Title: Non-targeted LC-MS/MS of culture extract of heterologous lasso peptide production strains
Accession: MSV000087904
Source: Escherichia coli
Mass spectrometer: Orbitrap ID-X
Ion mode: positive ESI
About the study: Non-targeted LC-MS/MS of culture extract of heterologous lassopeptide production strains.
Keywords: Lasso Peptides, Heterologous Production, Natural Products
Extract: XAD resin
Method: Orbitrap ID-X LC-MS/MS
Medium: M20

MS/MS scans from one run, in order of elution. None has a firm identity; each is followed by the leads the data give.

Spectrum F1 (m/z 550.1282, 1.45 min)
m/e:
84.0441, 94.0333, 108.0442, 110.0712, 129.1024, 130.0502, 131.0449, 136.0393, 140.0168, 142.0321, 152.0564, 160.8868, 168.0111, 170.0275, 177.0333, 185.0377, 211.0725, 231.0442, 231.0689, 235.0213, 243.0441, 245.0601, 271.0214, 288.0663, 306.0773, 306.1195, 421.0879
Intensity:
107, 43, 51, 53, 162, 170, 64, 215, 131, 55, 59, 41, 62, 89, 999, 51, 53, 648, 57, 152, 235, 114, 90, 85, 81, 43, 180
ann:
C4H6NO+, -, C6H6NO+, C5H8N3+, C6H13N2O+, C5H8NO3+, C4H7N2O3+, C7H6NO2+, C6H6NOS+, C6H8NOS+, -, -, C7H6NO2S+, C7H8NO2S+, -, -, -, -, C10H15O4S+, -, -, -, -, -, -, -, C17H19N5O4S2+•
ID: Likely formula C19H27N5O10S2 ([M+H]+, ion C19H28N5O10S2+). Class: Carboxylic acids and derivatives. (p = 0.79)

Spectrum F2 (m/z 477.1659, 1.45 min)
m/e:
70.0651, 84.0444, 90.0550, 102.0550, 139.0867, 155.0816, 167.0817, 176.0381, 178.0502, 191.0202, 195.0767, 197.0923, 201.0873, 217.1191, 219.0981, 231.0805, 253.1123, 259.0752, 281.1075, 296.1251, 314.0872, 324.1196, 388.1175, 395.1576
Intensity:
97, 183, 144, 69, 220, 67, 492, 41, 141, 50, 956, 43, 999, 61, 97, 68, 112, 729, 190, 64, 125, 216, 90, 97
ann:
C4H8N+, C4H6NO+, C3H8NO2+, C4H8NO2+, C7H11N2O+, C7H11N2O2+, C8H11N2O2+, C6H10NO3S+, C9H8NO3+, -, C9H11N2O3+, C9H13N2O3+, C8H13N2O4+, C9H17N2O4+, C8H15N2O5+, -, C11H17N4OS+, -, C12H17N4O2S+, C13H18N3O5+, C13H16NO8+, C14H18N3O6+, C15H22N3O7S+ (loss of C3H7NO2), C17H23N4O7+ (loss of CH6O2S)
ID: Likely formula C18H28N4O9S ([M+H]+, ion C18H29N4O9S+). (p = 0.82).
Possible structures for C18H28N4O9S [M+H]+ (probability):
CC(NC(=O)C(CCC(=O)O)NC(=O)C(CCS(C)=O)NC(=O)C1CCC(=O)N1)C(=O)O (in silico), p=0.10
none of these, p=0.90

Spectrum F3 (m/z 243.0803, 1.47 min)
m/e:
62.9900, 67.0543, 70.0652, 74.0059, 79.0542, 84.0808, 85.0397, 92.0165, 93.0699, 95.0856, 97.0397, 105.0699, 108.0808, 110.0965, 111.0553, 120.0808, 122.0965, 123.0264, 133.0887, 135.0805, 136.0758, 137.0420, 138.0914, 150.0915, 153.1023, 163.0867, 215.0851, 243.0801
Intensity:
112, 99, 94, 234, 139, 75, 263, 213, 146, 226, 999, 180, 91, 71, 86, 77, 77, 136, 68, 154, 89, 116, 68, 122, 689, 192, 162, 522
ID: Mass differences fit CO to 215.0851. Ranked ion formulas (unconfirmed): C10H15N2O3S+ (score 0.82, explains 100%). Top candidate: [M+H]+ of C10H14N2O3S. If C10H15N2O3S+: peaks explained: 215.0851 C9H15N2O2S+, 163.0867 C9H11N2O+, 153.1023 C8H13N2O+, 150.0915 C9H12NO+, 138.0914 C8H12NO+, 137.0420 C8H9S+, 136.0758 C8H10NO+, 135.0805 C9H11O+, 123.0264 C7H7S+, 122.0965 C8H12N+, 120.0808 C8H10N+, 111.0553 C5H7N2O+, 110.0965 C7H12N+, 108.0808 C7H10N+, 105.0699 C8H9+, 97.0397 C4H5N2O+, 95.0856 C7H11+, 93.0699 C7H9+, 92.0165 C2H6NOS+, 85.0397 C3H5N2O+, 84.0808 C5H10N+, 79.0542 C6H7+, 74.0059 C2H4NS+, 70.0652 C4H8N+, 67.0543 C5H7+, 62.9900 CH3OS+.

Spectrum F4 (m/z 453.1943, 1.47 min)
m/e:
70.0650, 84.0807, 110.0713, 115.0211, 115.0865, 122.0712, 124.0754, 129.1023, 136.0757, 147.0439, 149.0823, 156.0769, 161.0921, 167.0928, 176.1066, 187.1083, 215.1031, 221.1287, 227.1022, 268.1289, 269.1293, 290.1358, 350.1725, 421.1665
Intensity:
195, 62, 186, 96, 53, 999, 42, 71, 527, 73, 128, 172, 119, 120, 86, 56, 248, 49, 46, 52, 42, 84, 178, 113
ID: Mass differences fit CH4O to 421.1665. By mass alone: 167.0928 C7H11N4O+, 161.0921 C6H13N2O3+, 156.0769 C6H10N3O2+, 149.0823 C7H9N4+, 136.0757 C8H10NO+, 129.1023 C6H13N2O+, 122.0712 C6H8N3+, 115.0865 C5H11N2O+, 110.0713 C5H8N3+, 84.0807 C5H10N+, 70.0650 C4H8N+. Ranked ion formulas (unconfirmed): C15H29N6O10+ (score 0.08, explains 90%).

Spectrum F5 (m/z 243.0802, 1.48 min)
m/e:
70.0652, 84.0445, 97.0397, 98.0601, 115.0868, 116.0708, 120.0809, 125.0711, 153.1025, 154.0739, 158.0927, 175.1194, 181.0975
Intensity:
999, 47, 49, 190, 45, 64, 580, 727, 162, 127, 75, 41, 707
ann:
C4H8N+, C4H6NO+, C4H5N2O+, C5H8NO+, C5H11N2O+, C5H10NO2+, C8H10N+, C6H9N2O+, C8H13N2O+ (loss of C2H2O2S), C7H10N2O2+•, -, -, C9H13N2O2+ (loss of CH2OS)
ID: Ion formula probably C10H15N2O3S+. (p = 0.65)

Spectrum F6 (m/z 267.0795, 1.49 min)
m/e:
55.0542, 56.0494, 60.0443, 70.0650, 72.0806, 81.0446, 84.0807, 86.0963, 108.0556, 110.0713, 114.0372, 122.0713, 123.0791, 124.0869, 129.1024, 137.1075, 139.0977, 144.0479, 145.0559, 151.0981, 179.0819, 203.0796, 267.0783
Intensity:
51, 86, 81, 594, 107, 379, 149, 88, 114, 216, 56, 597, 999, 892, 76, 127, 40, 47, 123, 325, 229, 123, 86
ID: By mass alone: 137.1075 C8H13N2+, 129.1024 C6H13N2O+, 86.0963 C5H12N+, 84.0807 C5H10N+, 81.0446 C4H5N2+, 72.0806 C4H10N+, 70.0650 C4H8N+, 60.0443 C2H6NO+, 56.0494 C3H6N+, 55.0542 C4H7+.

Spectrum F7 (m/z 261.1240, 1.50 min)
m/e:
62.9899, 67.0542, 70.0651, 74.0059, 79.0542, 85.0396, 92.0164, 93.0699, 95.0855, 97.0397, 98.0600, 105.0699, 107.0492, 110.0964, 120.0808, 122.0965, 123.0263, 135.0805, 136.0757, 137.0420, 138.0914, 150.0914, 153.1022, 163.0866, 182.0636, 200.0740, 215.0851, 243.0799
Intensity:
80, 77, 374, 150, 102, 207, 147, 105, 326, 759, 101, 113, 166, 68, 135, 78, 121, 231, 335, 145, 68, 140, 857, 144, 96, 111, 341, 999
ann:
-, C5H7+, C4H8N+, -, C6H7+, C3H5N2O+, -, C7H9+, C7H11+, C4H5N2O+, C5H8NO+, C8H9+, C7H7O+, C7H12N+, C8H10N+, C8H12N+, -, C9H11O+, C8H10NO+, -, C8H12NO+, C9H12NO+, C8H13N2O+, C9H11N2O+ (loss of C5H6O2), -, -, -, -
ID: The ion is C14H17N2O3+. This scan alone may not settle the call. (p = 0.98)

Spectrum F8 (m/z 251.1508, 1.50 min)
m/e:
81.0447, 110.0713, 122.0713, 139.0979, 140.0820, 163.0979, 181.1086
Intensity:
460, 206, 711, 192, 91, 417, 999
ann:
C4H5N2+, C5H8N3+, C6H8N3+, C6H11N4+, C6H10N3O+, C8H11N4+ (loss of C4H8O2), C8H13N4O+ (loss of C4H6O)
ID: Ion formula probably C12H19N4O2+. (p = 0.55)

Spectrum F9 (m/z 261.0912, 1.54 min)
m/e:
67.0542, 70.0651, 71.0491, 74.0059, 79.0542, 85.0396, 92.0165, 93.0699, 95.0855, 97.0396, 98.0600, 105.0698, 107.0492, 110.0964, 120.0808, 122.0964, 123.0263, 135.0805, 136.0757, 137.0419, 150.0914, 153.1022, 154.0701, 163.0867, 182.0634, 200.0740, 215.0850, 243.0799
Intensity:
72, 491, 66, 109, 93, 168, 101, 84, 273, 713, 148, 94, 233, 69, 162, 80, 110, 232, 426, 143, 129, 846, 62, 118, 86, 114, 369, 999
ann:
C5H7+, C4H8N+, C4H7O+, C2H4NS+, C6H7+, C3H5N2O+, C2H6NOS+, C7H9+, C7H11+, C4H5N2O+, C5H8NO+, C8H9+, C7H7O+, C7H12N+, C8H10N+, C8H12N+, C7H7S+, C9H11O+, C8H10NO+, C8H9S+, C9H12NO+, C8H13N2O+, -, C9H11N2O+ (loss of CH6O3S), C9H12NOS+ (loss of CH5NO3), C9H14NO2S+ (loss of CH3NO2), C9H15N2O2S+ (loss of CH2O2), C10H15N2O3S+ (loss of H2O)
ID: Tentatively Biotin sulfoxide, O=C(O)CCCCC1C2NC(=O)NC2C[S+]1[O-] or a related isomer (C10H16N2O4S, [M+H]+). Class: Biotin and derivatives. (p = 0.51).
Possible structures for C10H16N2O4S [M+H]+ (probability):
Biotin sulfoxide, O=C(O)CCCCC1C2NC(=O)NC2C[S+]1[O-], p=0.42
O=C(O)CCCCC1SC(O)C2NC(=O)NC12, p=0.04
O=C(O)CCCCC1SCC2NC(=O)NC21O, p=0.04
none of these, p=0.50

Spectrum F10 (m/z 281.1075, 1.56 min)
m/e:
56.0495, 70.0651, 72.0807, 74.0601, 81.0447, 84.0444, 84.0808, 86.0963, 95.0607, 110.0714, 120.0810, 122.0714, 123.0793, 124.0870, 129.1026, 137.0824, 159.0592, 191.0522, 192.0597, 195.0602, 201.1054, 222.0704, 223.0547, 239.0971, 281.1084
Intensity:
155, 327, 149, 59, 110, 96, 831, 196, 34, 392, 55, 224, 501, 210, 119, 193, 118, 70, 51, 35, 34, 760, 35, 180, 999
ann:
C3H6N+, C4H8N+, C4H10N+, C3H8NO+, C4H5N2+, C4H6NO+, C5H10N+, C5H12N+, C5H7N2+, C5H8N3+, C8H10N+, C6H8N3+, C6H9N3+•, C6H10N3+, C6H13N2O+, C6H9N4+, C6H11N2OS+, -, C9H10N3S+ (loss of C3H7NO2), -, -, C10H12N3OS+ (loss of C2H5NO), C10H11N2O2S+ (loss of C2H6N2), C10H15N4OS+ (loss of C2H2O), C12H17N4O2S+ precursor
ID: Ion formula probably C12H17N4O2S+. Another ion of the same compound would help confirm this. (p = 0.64)

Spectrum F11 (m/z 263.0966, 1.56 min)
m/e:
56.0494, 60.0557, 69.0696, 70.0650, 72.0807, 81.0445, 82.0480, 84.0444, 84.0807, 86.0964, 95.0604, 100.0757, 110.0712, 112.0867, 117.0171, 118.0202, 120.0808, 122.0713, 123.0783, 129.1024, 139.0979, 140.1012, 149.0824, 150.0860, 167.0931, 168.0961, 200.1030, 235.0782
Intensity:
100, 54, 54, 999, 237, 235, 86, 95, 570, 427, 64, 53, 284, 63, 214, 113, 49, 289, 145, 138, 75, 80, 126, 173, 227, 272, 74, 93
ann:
C3H6N+, -, C5H9+, C4H8N+, C4H10N+, C4H5N2+, -, C4H6NO+, C5H10N+, -, C5H7N2+, C5H10NO+, C5H8N3+, C5H10N3+, -, -, C8H10N+, C6H8N3+, C6H9N3+•, -, C6H11N4+, -, C7H9N4+, -, C7H11N4O+ (loss of C5H4S), -, -, -
ID: Best structure, with high confidence: Thiochrome, CC1=C(CCO)SC2=Nc3nc(C)ncc3CN21 (C12H14N4OS, [M+H]+). This scan alone may not settle the call. (p = 0.91).
Possible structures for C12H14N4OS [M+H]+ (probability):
Thiochrome, CC1=C(CCO)SC2=Nc3nc(C)ncc3CN21, p=0.91
none of these, p=0.09

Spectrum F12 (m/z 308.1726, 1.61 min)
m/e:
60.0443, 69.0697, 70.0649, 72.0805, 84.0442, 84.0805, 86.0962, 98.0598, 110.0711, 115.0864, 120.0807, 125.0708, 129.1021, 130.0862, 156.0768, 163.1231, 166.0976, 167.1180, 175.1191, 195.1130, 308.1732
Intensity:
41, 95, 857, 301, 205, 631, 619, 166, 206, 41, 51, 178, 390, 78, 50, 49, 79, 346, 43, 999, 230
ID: Ranked ion formulas (unconfirmed): C14H22N5O3+ (score 0.59, explains 100%). Top candidate: [M+H]+ of C14H21N5O3. If C14H22N5O3+: peaks explained: 195.1130 C10H15N2O2+, 175.1191 C6H15N4O2+, 167.1180 C9H15N2O+, 166.0976 C8H12N3O+, 163.1231 C10H15N2+, 156.0768 C6H10N3O2+, 130.0862 C6H12NO2+, 129.1021 C6H13N2O+, 125.0708 C6H9N2O+, 120.0807 C8H10N+, 115.0864 C5H11N2O+, 110.0711 C5H8N3+, 98.0598 C5H8NO+, 86.0962 C5H12N+, 84.0805 C5H10N+, 84.0442 C4H6NO+, 72.0805 C4H10N+, 70.0649 C4H8N+, 69.0697 C5H9+, 60.0443 C2H6NO+.

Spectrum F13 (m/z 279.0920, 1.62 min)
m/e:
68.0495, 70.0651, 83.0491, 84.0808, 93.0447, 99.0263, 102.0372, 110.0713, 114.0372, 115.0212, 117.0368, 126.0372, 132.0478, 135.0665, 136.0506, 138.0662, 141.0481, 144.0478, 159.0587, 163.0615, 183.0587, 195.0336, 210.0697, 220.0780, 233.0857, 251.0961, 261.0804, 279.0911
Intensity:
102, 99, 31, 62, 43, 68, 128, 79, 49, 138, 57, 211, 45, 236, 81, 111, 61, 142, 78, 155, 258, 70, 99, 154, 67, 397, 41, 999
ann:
C4H6N+, C4H8N+, C5H7O+, C5H10N+, C5H5N2+, C5H7S+, C4H8NS+, C5H8N3+, C5H8NS+, C5H7OS+, C5H9OS+, C6H8NS+, C5H10NOS+, C6H7N4+, C6H6N3O+, C6H8N3O+, C6H9N2S+, C6H10NOS+, C6H11N2OS+, C7H7N4O+, C8H11N2OS+ (loss of C4H4N2O), C7H7N4OS+ (loss of C5H8O), C9H12N3OS+ (loss of C3H3NO), C10H12N4S+•, C11H13N4S+ (loss of CH2O2), C11H15N4OS+ (loss of CO), C12H13N4OS+ (loss of H2O), C12H15N4O2S+ precursor
ID: Ion formula probably C12H15N4O2S+. (p = 0.53)

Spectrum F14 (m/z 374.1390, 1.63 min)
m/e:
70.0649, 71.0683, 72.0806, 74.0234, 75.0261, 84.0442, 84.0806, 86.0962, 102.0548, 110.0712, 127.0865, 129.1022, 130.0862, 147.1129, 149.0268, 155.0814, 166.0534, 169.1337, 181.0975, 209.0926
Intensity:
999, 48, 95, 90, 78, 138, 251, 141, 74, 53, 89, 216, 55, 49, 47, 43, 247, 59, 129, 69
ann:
C4H8N+, -, C4H10N+, C2H4NO2+, C3H7S+, C4H6NO+, C5H10N+, C5H12N+, C4H8NO2+, C5H8N3+, C6H11N2O+, C6H13N2O+, C6H12NO2+, C6H15N2O2+, C5H9O3S+, C7H11N2O2+, C5H12NO3S+, C9H17N2O+, C9H13N2O2+, C10H13N2O3+
ID: Likely formula C15H23N3O6S ([M+H]+, ion C15H24N3O6S+). Class: Polypeptides. (p = 0.85).
Possible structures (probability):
CS(=O)CCC(NC(=O)C1CCCN1C(=O)C1CCC(=O)N1)C(=O)O as [M+H]+ (in silico), p=0.09
CS(=O)CCC(NC(=O)C1CCCN1C(=O)C(N)CCC(=O)O)C(=O)O as [M+H-H2O]+ (in silico), p=0.07
none of these, p=0.84

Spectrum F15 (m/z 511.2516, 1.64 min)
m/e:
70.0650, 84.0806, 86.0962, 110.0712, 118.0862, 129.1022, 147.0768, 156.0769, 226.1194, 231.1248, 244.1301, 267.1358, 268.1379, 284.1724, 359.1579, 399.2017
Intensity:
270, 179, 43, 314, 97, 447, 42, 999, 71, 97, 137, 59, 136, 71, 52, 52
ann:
C4H8N+, C5H10N+, C5H12N+, C5H8N3+, C5H12NO2+, C6H13N2O+, C5H11N2O3+, C6H10N3O2+, C10H16N3O3+, C12H15N4O+, C10H18N3O4+, C14H15N6+, -, C12H22N5O3+, -, -
ID: Tentatively CC(NC(=O)C1CCCN1C(=O)CNC(=O)C1CC(O)CN1C(=O)C1CCCN1C(=O)CN)C(=O)O or a related isomer (C22H34N6O8, [M+H]+). Class: Polypeptides. This scan alone may not settle the call. (p = 0.57).
Possible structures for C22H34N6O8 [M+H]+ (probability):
CC(NC(=O)C1CCCN1C(=O)CNC(=O)C1CC(O)CN1C(=O)C1CCCN1C(=O)CN)C(=O)O, p=0.57
none of these, p=0.43

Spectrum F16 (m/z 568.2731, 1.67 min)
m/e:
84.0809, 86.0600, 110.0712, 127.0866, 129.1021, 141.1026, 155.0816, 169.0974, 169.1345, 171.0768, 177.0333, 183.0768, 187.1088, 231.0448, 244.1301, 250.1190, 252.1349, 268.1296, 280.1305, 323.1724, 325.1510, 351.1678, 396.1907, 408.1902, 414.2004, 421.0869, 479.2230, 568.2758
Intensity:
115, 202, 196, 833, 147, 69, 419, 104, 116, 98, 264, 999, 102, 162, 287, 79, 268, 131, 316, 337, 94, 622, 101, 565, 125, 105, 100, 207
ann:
C5H10N+, C4H8NO+, C5H8N3+, C6H11N2O+, C6H13N2O+, C7H13N2O+, C7H11N2O2+, C8H13N2O2+, C9H17N2O+, C7H11N2O3+, -, C8H11N2O3+, C8H15N2O3+, -, -, C12H16N3O3+, C12H18N3O3+, C12H18N3O4+, C14H14N7+, C15H23N4O4+, C14H21N4O5+, -, C22H26N3O4+, -, -, -, -, C24H38N7O9+ precursor
ID: Ion formula probably C24H38N7O9+. (p = 0.75)

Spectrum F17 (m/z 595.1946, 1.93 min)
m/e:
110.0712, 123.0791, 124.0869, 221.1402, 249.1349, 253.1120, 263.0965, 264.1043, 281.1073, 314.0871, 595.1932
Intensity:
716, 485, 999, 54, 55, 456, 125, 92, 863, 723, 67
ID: By mass alone: 124.0869 C6H10N3+, 110.0712 C5H8N3+.

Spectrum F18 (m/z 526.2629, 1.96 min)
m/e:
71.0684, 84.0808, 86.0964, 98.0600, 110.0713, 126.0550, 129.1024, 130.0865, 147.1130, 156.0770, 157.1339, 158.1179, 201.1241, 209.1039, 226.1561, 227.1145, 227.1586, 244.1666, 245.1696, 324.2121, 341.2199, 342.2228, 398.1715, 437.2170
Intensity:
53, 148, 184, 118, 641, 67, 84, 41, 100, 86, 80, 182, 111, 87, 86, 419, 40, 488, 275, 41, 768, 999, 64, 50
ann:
-, C5H10N+, C5H12N+, C5H8NO+, C5H8N3+, C6H8NO2+, C6H13N2O+, C6H12NO2+, C6H15N2O2+, C6H10N3O2+, C8H17N2O+, C8H16NO2+, C9H17N2O3+, C9H13N4O2+, C11H20N3O2+, C9H15N4O3+, -, C11H22N3O3+, -, C13H30N3O6+, -, -, -, -
ID: The ion is C22H36N7O8+. (p = 0.94)

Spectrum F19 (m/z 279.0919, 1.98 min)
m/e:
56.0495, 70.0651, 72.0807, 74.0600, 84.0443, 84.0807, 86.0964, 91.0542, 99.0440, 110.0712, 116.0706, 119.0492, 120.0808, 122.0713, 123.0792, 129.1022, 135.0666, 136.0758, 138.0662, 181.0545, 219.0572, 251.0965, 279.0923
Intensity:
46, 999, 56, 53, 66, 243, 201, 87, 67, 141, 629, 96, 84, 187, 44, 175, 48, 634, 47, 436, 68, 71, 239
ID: Ranked ion formulas (unconfirmed): C12H15N4O2S+ (score 0.64, explains 97%). Top candidate: [M+H]+ of C12H14N4O2S. If C12H15N4O2S+: assigned ions: 251.0965 C11H15N4OS+, 181.0545 C7H9N4S+, 138.0662 C6H8N3O+, 136.0758 C8H10NO+, 135.0666 C6H7N4+, 122.0713 C6H8N3+, 120.0808 C8H10N+, 119.0492 C8H7O+, 116.0706 C5H10NO2+, 110.0712 C5H8N3+, 99.0440 C5H7O2+, 91.0542 C7H7+, 84.0807 C5H10N+, 84.0443 C4H6NO+, 74.0600 C3H8NO+, 72.0807 C4H10N+, 70.0651 C4H8N+, 56.0495 C3H6N+.
